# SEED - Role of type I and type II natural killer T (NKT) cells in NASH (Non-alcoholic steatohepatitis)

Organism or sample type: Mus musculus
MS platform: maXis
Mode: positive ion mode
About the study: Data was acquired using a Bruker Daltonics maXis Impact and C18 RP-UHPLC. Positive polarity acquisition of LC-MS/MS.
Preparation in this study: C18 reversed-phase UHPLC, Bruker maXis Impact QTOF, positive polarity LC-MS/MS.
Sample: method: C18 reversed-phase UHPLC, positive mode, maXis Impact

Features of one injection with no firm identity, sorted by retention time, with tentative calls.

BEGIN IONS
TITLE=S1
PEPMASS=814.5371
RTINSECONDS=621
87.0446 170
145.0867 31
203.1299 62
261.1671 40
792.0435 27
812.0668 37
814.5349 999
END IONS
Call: Low-mass fragments fit 145.0867 C7H13O3+, 87.0446 C4H7O2+.

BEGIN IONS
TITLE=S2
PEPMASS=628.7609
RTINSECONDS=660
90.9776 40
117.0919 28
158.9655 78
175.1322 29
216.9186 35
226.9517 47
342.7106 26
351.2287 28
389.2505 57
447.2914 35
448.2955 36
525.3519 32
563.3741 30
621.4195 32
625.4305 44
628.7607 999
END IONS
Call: Likely inorganic or metal-containing ion. This scan alone may not settle the call. (p = 0.78)

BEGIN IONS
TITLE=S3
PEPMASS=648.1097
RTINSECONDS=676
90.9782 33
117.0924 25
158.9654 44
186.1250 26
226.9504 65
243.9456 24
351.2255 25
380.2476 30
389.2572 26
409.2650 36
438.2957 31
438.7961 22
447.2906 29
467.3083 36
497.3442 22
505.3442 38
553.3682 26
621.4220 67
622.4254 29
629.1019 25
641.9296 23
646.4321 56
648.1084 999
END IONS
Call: Likely inorganic or metal-containing ion. This scan alone may not settle the call. (p = 0.78)

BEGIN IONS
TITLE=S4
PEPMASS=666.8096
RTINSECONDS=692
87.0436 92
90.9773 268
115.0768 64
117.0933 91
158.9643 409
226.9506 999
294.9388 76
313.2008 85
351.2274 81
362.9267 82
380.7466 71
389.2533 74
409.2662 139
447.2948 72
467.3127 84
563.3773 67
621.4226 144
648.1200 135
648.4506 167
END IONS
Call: Likely inorganic or metal-containing ion. (p = 0.80)

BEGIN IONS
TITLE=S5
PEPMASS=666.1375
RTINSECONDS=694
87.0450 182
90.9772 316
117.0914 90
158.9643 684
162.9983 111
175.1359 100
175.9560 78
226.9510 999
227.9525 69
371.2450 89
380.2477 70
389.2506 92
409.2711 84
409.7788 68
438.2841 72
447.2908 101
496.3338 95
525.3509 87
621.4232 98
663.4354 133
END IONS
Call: Low-mass fragments fit 117.0914 C6H13O2+, 87.0450 C4H7O2+.

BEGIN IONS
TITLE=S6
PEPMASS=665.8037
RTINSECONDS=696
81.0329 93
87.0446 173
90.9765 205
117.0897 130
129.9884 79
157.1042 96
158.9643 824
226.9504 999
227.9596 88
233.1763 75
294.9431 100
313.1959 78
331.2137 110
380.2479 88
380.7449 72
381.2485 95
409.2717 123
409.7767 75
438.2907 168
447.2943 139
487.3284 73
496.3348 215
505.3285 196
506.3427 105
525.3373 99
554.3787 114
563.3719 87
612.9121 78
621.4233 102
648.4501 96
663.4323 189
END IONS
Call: Likely inorganic or metal-containing ion. This scan alone may not settle the call. (p = 0.76)

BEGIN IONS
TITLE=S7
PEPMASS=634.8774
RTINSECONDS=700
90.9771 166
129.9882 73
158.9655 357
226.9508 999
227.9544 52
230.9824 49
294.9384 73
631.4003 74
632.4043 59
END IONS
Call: Likely inorganic or metal-containing ion. (p = 0.80)

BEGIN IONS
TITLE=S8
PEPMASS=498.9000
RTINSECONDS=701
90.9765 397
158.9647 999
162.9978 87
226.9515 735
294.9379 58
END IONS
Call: Likely inorganic or metal-containing ion. (p = 0.80)

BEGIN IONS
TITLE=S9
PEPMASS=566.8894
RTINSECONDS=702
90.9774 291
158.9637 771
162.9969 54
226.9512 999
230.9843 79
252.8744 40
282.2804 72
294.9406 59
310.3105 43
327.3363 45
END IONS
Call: Likely inorganic or metal-containing ion. (p = 0.80)

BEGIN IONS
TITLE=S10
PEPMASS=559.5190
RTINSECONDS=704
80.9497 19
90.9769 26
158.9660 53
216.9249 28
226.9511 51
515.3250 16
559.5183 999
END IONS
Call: Composition C34H68N2NaO2+; not identified further. Another ion of the same compound would help confirm this.

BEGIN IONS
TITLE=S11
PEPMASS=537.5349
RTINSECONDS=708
129.9874 26
158.9625 29
162.9960 44
226.9486 26
281.2954 139 C18H37N2+
282.2789 999 C18H36NO+
283.2829 208
299.3061 239 C18H39N2O+
300.3047 58
537.5374 28 precursor
END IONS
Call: Tentatively N-[2-(hexadecanoylamino)ethyl]hexadecanamide, CCCCCCCCCCCCCCCC(=O)NCCNC(=O)CCCCCCCCCCCCCCC or a related isomer (C34H68N2O2, [M+H]+). Likely class: Fatty Acyls. (p = 0.68).
Candidates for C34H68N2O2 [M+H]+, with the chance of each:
  N-[2-(hexadecanoylamino)ethyl]hexadecanamide, CCCCCCCCCCCCCCCC(=O)NCCNC(=O)CCCCCCCCCCCCCCC: 68%
  something else: 32%

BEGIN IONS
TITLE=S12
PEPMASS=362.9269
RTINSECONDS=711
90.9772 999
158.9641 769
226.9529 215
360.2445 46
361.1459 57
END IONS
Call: Likely inorganic or metal-containing ion. (p = 0.80)

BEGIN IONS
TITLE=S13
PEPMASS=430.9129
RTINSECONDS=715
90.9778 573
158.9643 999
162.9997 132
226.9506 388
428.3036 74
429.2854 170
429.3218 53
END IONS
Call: Likely salt cluster ion: C6H6O12Na7+. (p = 0.84)

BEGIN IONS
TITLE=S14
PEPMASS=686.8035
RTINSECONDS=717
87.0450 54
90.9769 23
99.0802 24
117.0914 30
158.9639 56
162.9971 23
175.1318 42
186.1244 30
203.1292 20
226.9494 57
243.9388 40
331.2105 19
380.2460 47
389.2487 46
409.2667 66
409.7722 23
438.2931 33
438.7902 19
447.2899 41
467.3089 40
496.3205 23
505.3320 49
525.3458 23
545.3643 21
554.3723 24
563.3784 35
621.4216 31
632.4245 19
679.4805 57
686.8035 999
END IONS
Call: Likely inorganic or metal-containing ion. This scan alone may not settle the call. (p = 0.78)

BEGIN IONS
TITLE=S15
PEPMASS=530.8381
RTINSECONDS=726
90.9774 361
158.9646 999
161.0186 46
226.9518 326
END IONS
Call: Likely salt cluster ion: C5H9O12Cl2Na7K+. (p = 0.85)

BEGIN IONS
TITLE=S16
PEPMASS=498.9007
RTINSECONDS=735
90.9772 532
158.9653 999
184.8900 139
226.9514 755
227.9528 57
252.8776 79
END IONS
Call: Likely salt cluster ion: C7H3O10F6Na6+. (p = 0.96)

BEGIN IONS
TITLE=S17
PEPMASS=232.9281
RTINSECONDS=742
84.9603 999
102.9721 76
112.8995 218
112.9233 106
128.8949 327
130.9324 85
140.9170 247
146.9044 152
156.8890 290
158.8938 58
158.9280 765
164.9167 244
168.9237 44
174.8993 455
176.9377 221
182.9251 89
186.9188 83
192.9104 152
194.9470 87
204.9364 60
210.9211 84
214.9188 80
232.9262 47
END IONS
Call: Likely inorganic or metal-containing ion. (p = 0.80)

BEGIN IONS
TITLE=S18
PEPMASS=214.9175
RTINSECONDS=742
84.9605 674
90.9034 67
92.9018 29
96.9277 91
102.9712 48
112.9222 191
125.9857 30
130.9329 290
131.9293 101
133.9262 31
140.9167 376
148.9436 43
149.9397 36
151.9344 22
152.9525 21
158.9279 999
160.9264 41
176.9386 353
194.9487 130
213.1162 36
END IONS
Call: Likely inorganic or metal-containing ion. (p = 0.80)
